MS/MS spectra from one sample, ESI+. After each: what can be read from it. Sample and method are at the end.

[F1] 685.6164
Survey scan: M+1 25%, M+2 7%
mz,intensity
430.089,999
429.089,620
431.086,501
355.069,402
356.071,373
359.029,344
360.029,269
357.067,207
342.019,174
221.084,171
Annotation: No confident formula. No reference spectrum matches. Retention time: 8.4 min. Collision energy 23.

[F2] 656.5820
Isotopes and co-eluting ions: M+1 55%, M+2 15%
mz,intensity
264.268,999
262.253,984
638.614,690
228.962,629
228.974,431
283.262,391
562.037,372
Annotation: Tentative composition C39H78NO6+. This scan alone may not settle the call. Estimated probability 0.75. Retention time: 8.4 min. Collision energy 23.
Peak formulas, by exact mass: 262.253 C18H32N+; 264.268 C18H34N+; 283.262 C18H35O2+

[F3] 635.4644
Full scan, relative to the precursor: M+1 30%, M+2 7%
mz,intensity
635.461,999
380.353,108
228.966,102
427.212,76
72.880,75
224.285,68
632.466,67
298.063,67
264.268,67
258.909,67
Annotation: Composition C36H68KO6+; not identified further. Another ion of the same compound would help confirm this. Retention time: 8.4 min. Collision energy 23.

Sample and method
Sample origin: Homo sapiens
Acquired on: Thermo Orbitrap Exploris 240
Strain: HFF-hTERT fibroblasts
Treatment: HCMV infection (TB40/E-GFP)
Material: cultured fibroblast cells
Time: 48 hours post infection
Run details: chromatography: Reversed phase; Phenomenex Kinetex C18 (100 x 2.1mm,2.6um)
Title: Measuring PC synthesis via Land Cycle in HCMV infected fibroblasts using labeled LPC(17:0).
